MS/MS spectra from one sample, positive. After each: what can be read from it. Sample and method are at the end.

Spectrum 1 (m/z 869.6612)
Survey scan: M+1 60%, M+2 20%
{79.0545; 23 C6H7+ / 81.0701; 26 C6H9+ / 91.9535; 100 / 95.0855; 34 C7H11+ / 109.1018; 25 C8H13+ / 118.0076; 24 / 123.1169; 29 C9H15+ / 301.2172; 24 C20H29O2+ / 467.1494; 22 / 538.6877; 25 / 594.8206; 22 / 597.4891; 32 / 607.9907; 24 / 613.4813; 72 / 619.1135; 22 / 691.7985; 22}
Call: Ion formula probably C55H90NaO6+. Another ion of the same compound would help confirm this. Eluted at 18.2 min. CE 27.5.

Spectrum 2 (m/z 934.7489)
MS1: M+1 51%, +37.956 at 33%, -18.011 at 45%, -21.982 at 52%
{67.0544; 27 C5H7+ / 69.0700; 25 C5H9+ / 81.0701; 33 C6H9+ / 91.0548; 20 C7H7+ / 91.9528; 100 / 95.0861; 27 C7H11+ / 109.1012; 18 C8H13+ / 133.1018; 24 C10H13+ / 240.9683; 23 / 337.2748; 52 / 366.2809; 21 C25H36NO+ / 483.9776; 21 / 500.9111; 19 / 553.1257; 23 / 623.5012; 38 / 848.7911; 22 / 918.3096; 25}
Call: Ion formula probably C57H101NNaO7+. Another ion of the same compound would help confirm this. Eluted at 18.3 min. CE 27.5.

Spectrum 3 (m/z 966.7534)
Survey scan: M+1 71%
{81.0703; 6 C6H9+ / 84.8735; 4 / 91.9501; 24 / 95.0864; 8 C7H11+ / 109.1019; 7 C8H13+ / 125.0969; 11 C8H13O+ / 153.0916; 8 C9H13O2+ / 171.0453; 5 C11H7O2+ / 196.0746; 7 / 197.0814; 100 C10H13O4+ / 384.6661; 6}
Call: C63H100NO6+; most likely C63H96O6 as [M+NH4]+. No structure assigned. Class: Glycerolipids. This scan alone may not settle the call. Eluted at 18.3 min. CE 27.5.

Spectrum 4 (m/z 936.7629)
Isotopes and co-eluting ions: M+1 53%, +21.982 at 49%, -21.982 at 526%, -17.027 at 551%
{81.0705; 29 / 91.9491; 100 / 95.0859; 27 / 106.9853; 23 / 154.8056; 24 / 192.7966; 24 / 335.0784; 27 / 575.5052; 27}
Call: Ion formula probably C57H103NNaO7+. Another ion of the same compound would help confirm this. Much of the strong signal is not assigned to this ion. Eluted at 18.3 min. CE 27.5.

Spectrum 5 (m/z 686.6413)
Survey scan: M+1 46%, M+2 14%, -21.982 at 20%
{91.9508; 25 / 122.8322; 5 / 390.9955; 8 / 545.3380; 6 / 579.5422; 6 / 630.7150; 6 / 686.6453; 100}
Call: Likely inorganic or metal-containing ion. Eluted at 18.3 min. CE 27.5.

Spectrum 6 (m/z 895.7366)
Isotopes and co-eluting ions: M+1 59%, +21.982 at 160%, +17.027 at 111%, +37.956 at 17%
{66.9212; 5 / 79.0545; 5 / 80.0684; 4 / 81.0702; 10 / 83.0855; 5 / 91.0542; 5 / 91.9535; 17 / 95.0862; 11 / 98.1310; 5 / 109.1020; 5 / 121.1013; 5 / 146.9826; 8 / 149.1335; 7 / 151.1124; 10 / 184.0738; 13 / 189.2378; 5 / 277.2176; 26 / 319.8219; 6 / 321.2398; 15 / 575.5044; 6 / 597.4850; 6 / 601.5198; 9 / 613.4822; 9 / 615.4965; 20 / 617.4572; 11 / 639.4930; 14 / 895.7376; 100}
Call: Small ions: 149.1335 C11H17+, 121.1013 C9H13+, 109.1020 C8H13+, 95.0862 C7H11+, 91.0542 C7H7+, 83.0855 C6H11+, 81.0702 C6H9+, 79.0545 C6H7+. Eluted at 18.1 min. CE 27.5.

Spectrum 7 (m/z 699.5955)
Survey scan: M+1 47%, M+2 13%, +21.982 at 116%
{57.0704; 38 C4H9+ / 57.9269; 7 / 60.9434; 7 / 71.0860; 37 C5H11+ / 73.0287; 18 C3H5O2+ / 85.1016; 34 C6H13+ / 91.9484; 15 / 91.9544; 17 / 105.0010; 100 C3H5O2S+ / 111.1171; 9 C8H15+ / 173.9641; 8 / 345.1950; 9 / 444.2267; 9 / 553.2678; 10 / 601.4947; 8}
Call: Ion formula probably C42H83O5S+. This scan alone may not settle the call. Eluted at 18.1 min. CE 27.5.
Candidates for C42H82O5S [M+H]+, with the chance of each: octadecyl 3-(3-octadecoxy-3-oxopropyl)sulfinylpropanoate, CCCCCCCCCCCCCCCCCCOC(=O)CCS(=O)CCC(=O)OCCCCCCCCCCCCCCCCCC 0.17; none of these 0.83

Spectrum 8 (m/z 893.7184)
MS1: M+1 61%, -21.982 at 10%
{81.0703; 5 C6H9+ / 91.9500; 15 / 113.9620; 3 / 217.0267; 4 / 319.2241; 47 C18H32NaO3+ / 564.1579; 4 / 613.4811; 19 / 637.4824; 22 C39H66NaO5+ / 893.7232; 100 C55H98NaO7+ precursor}
Call: Ion formula probably C55H98NaO7+. Eluted at 18.3 min. CE 27.5.

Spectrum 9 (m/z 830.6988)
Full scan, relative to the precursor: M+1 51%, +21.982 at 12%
{91.9536; 4 / 184.0740; 100 C5H15NO4P+ / 264.2699; 4}
Call: Likely the lipid PC O-40:1 (C48H96NO7P, [M+H]+). Eluted at 18.1 min. CE 27.5.

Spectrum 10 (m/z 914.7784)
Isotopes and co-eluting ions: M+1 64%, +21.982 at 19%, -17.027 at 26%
{67.0545; 50 C5H7+ / 69.0704; 28 C5H9+ / 79.0544; 29 C6H7+ / 81.0702; 81 C6H9+ / 83.0858; 16 C6H11+ / 91.0545; 18 C7H7+ / 91.9481; 22 / 91.9541; 33 / 93.0702; 39 C7H9+ / 95.0858; 88 C7H11+ / 97.1017; 24 C7H13+ / 99.0808; 25 C6H11O+ / 107.0859; 29 C8H11+ / 109.1016; 31 C8H13+ / 119.0865; 20 C9H11+ / 121.1017; 30 C9H13+ / 123.1175; 35 C9H15+ / 131.0860; 27 C10H11+ / 133.1014; 29 C10H13+ / 135.1172; 22 C10H15+ / 147.1174; 46 C11H15+ / 165.1279; 17 C11H17O+ / 279.2327; 25 C18H31O2+ / 337.2719; 17 / 569.4548; 24 C37H61O4+ / 601.5217; 100 C39H69O4+ / 615.4983; 57 C39H67O5+ / 617.5132; 58 C39H69O5+}
Call: Ion formula probably C57H104NO7+. Eluted at 18.3 min. CE 27.5.

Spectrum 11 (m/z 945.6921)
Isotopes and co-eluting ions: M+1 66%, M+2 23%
{67.0546; 7 C5H7+ / 79.0545; 7 C6H7+ / 81.0702; 10 C6H9+ / 91.0545; 8 C7H7+ / 91.9537; 5 / 93.0704; 6 C7H9+ / 95.0860; 8 C7H11+ / 105.0704; 5 C8H9+ / 105.0782; 6 / 107.0863; 3 C8H11+ / 109.1021; 4 C8H13+ / 119.0863; 5 C9H11+ / 121.1018; 3 C9H13+ / 131.0862; 4 C10H11+ / 133.1017; 4 C10H13+ / 135.1174; 3 C10H15+ / 143.0866; 3 C11H11+ / 325.2130; 7 C20H30NaO2+ / 337.2751; 8 C21H37O3+ / 595.4741; 3 / 617.4550; 7 / 621.4906; 6 / 641.4562; 4 / 643.4722; 42 / 665.4573; 14 / 667.4741; 5 / 669.4902; 7 / 945.6976; 100 C61H94NaO6+ precursor}
Call: Ion formula probably C61H94NaO6+. Eluted at 18.2 min. CE 27.5.

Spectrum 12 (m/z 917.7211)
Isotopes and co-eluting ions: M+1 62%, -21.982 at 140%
{81.0701; 5 C6H9+ / 91.9507; 19 / 95.0858; 8 C7H11+ / 101.9691; 7 / 123.1172; 4 C9H15+ / 134.9258; 4 / 198.8999; 4 / 317.2092; 27 C18H30NaO3+ / 349.7172; 5 / 635.4680; 21 / 637.4810; 18 / 851.8630; 6 / 917.7228; 100 C57H98NaO7+ precursor}
Call: Ion formula probably C57H98NaO7+. Eluted at 18.2 min. CE 27.5.

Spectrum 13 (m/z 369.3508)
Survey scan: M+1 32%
{83.0859; 10 C6H11+ / 91.9512; 16 / 95.0860; 15 C7H11+ / 107.0856; 11 C8H11+ / 109.1013; 14 C8H13+ / 133.1019; 10 C10H13+ / 135.1172; 21 C10H15+ / 147.1174; 30 C11H15+ / 149.1327; 14 C11H17+ / 161.1335; 25 C12H17+ / 175.1485; 12 C13H19+ / 189.1648; 10 C14H21+ / 246.0102; 10 / 273.8947; 11 / 347.8883; 11 / 369.3525; 100 C27H45+ precursor}
Call: Ion formula probably C27H45+. Class: Steroids and steroid derivatives. Eluted at 18.2 min. CE 27.5.
Candidates, with the chance of each: 5-beta-cholestan-3-beta,6-beta-diol, CC(C)CCCC(C)C1CCC2C3CC(O)C4CC(O)CCC4(C)C3CCC12C as [M+H-2H2O]+ 0.13; Cholesterol, CC(C)CCCC(C)C1CCC2C3CC=C4CC(O)CCC4(C)C3CCC12C as [M+H-H2O]+ 0.12; 5beta-cholestane-3alpha,7alpha-diol, CC(C)CCCC(C)C1CCC2C3C(O)CC4CC(O)CCC4(C)C3CCC12C as [M+H-2H2O]+ 0.08; CCCCCCC(C)C1CCC2C3CC=C4CC(O)CCC4(C)C3CCC12C as [M+H-H2O]+ 0.07; CC(C)=CCCC(C)C1CCC2C3CC=C4CCCCC4(C)C3CCC12C as [M+H]+ 0.06; none of these 0.54

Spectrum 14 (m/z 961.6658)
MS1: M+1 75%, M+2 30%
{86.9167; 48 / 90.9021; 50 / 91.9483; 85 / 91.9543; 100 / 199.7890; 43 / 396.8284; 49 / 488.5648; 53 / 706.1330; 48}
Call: Ion formula probably C61H94KO6+. Another ion of the same compound would help confirm this. Much of the strong signal is not assigned to this ion. Eluted at 18.2 min. CE 27.5.

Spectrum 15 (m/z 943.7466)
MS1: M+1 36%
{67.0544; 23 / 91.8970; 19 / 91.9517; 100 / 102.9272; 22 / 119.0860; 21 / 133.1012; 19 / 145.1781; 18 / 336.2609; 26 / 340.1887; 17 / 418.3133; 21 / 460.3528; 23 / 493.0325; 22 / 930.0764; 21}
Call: Small ions: 133.1012 C10H13+, 119.0860 C9H11+, 67.0544 C5H7+. Eluted at 18.2 min. CE 27.5.

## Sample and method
Source: Mus musculus
Mass spectrometer: Thermo Q Exactive Orbitrap
Sample metadata: medium: control diet; material: blood plasma; treatment: vehicle; sample source: Plasma; chromatography: Reversed phase; Thermo Acclaim C30 (150 x 2.1mm,3um)
Study: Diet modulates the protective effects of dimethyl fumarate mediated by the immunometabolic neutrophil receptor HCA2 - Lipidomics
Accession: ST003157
